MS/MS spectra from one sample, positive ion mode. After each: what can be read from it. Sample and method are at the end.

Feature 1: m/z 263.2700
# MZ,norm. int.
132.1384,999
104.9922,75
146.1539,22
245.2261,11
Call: Ion formula probably C14H35N2O2+. Elutes at 2029 s.
Peak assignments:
  132.1384 = C7H18NO+

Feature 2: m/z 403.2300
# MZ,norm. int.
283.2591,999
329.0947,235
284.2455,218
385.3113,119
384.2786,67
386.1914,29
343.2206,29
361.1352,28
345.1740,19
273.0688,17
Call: Ion formula probably C20H35O8+. This scan alone may not settle the call. Much of the strong signal is not assigned to this ion. Elutes at 2027 s.

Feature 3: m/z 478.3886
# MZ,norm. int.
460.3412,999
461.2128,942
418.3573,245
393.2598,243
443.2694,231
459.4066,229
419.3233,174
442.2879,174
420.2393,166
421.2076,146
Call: Ion formula probably C29H52NO4+. This scan alone may not settle the call. Much of the strong signal is not assigned to this ion. Elutes at 1995 s.

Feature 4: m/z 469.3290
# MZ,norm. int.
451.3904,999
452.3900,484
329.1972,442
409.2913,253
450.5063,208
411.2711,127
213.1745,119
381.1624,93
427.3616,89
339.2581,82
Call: Ion formula probably C28H46NaO4+. This ion alone may not settle the call. Elutes at 2035 s.

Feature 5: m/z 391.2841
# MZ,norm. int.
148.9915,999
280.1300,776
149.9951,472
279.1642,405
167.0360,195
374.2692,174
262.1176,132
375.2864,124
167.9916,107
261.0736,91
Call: Ion formula probably C24H39O4+. Much of the strong signal is not assigned to this ion. Elutes at 2031 s.

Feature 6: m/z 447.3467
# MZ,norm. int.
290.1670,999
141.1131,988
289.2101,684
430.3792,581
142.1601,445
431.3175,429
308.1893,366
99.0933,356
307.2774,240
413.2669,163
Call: Ion formula probably C28H47O4+. Much of the strong signal is not assigned to this ion. Elutes at 1975 s.

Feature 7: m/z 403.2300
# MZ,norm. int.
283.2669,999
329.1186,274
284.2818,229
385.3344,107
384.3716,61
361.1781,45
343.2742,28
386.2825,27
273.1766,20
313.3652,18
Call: Ion formula probably C20H35O8+. This scan alone may not settle the call. Much of the strong signal is not assigned to this ion. Elutes at 1985 s.

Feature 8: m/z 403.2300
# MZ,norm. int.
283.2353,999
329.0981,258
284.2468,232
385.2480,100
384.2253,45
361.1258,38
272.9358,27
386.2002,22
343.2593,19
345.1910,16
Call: Ion formula probably C20H35O8+. This scan alone may not settle the call. Much of the strong signal is not assigned to this ion. Elutes at 1960 s.

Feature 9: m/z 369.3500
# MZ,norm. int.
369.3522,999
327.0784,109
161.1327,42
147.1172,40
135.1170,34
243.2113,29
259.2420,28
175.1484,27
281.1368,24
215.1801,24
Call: Ion formula C27H45+; adduct and structure open. Class: Steroids and steroid derivatives. Elutes at 2001 s.
Peak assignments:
  369.3522 = precursor
  259.2420 = C19H31+
  243.2113 = C18H27+
  215.1801 = C16H23+
  175.1484 = C13H19+
  161.1327 = C12H17+
  147.1172 = C11H15+
  135.1170 = C10H15+
Possible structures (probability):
  Cholesterol, CC(C)CCCC(C)C1CCC2C3CC=C4CC(O)CCC4(C)C3CCC12C as [M+H-H2O]+: 0.30
  5-beta-cholestan-3-beta,6-beta-diol, CC(C)CCCC(C)C1CCC2C3CC(O)C4CC(O)CCC4(C)C3CCC12C as [M+H-2H2O]+: 0.09
  CC(C)CCCC(C)C1CCC2C3CCC4CC(O)CC(O)C4(C)C3CCC12C as [M+H-2H2O]+: 0.04
  5beta-cholestane-3alpha,7alpha-diol, CC(C)CCCC(C)C1CCC2C3C(O)CC4CC(O)CCC4(C)C3CCC12C as [M+H-2H2O]+: 0.03
  other: 0.54

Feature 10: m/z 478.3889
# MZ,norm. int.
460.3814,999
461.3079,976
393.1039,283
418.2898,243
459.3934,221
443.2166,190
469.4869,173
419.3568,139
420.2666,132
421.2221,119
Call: Ion formula probably C29H52NO4+. Much of the strong signal is not assigned to this ion. Elutes at 2033 s.

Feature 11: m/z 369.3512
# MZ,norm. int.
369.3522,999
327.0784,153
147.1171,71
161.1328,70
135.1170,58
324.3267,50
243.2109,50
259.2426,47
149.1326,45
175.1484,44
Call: Ion formula C27H45+; adduct and structure open. Class: Steroids and steroid derivatives. Elutes at 1975 s.
Peak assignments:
  369.3522 = precursor
  259.2426 = C19H31+
  243.2109 = C18H27+
  175.1484 = C13H19+
  161.1328 = C12H17+
  149.1326 = C11H17+
  147.1171 = C11H15+
  135.1170 = C10H15+
Possible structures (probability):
  Cholesterol, CC(C)CCCC(C)C1CCC2C3CC=C4CC(O)CCC4(C)C3CCC12C as [M+H-H2O]+: 0.30
  5-beta-cholestan-3-beta,6-beta-diol, CC(C)CCCC(C)C1CCC2C3CC(O)C4CC(O)CCC4(C)C3CCC12C as [M+H-2H2O]+: 0.09
  CC(C)CCCC(C)C1CCC2C3CCC4CC(O)CC(O)C4(C)C3CCC12C as [M+H-2H2O]+: 0.04
  5beta-cholestane-3alpha,7alpha-diol, CC(C)CCCC(C)C1CCC2C3C(O)CC4CC(O)CCC4(C)C3CCC12C as [M+H-2H2O]+: 0.03
  other: 0.54

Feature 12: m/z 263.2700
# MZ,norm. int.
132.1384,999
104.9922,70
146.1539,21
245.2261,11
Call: Ion formula probably C14H35N2O2+. Elutes at 2003 s.
Peak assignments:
  132.1384 = C7H18NO+

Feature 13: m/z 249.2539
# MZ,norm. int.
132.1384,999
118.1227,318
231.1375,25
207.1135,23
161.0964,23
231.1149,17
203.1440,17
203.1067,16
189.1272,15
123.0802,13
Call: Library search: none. No formula scored well. Small ions: 132.1384 C7H18NO+, 118.1227 C6H16NO+. Elutes at 1968 s.

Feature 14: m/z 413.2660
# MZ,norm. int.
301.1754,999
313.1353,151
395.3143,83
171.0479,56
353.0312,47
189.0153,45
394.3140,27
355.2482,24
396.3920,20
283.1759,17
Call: Ion formula probably C24H38NaO4+. This scan alone may not settle the call. Elutes at 2029 s.

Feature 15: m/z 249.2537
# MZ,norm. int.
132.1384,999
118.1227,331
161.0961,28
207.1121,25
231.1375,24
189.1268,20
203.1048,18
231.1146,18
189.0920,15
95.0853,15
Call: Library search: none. No formula scored well. Small ions: 132.1384 C7H18NO+, 118.1227 C6H16NO+. Elutes at 2033 s.

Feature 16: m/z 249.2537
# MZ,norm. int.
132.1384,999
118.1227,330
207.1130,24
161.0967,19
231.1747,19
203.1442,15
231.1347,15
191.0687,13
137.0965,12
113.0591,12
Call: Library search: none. No formula scored well. Small ions: 132.1384 C7H18NO+, 118.1227 C6H16NO+. Elutes at 1993 s.

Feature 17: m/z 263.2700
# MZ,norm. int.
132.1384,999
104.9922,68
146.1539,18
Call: Ion formula probably C14H35N2O2+. Elutes at 1978 s.
Peak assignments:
  132.1384 = C7H18NO+

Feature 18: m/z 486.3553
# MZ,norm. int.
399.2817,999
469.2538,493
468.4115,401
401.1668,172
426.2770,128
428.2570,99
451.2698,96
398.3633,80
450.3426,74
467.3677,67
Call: Ion formula probably C30H48NO4+. This scan alone may not settle the call. Much of the strong signal is not assigned to this ion. Elutes at 2014 s.

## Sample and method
Species: Homo sapiens
Instrument: LTQ Velos ETD
Study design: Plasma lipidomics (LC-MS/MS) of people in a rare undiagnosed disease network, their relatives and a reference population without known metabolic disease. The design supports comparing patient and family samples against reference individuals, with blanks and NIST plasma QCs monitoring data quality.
Method: LC-MS/MS lipidomics positive mode
Material: blood plasma
Clinical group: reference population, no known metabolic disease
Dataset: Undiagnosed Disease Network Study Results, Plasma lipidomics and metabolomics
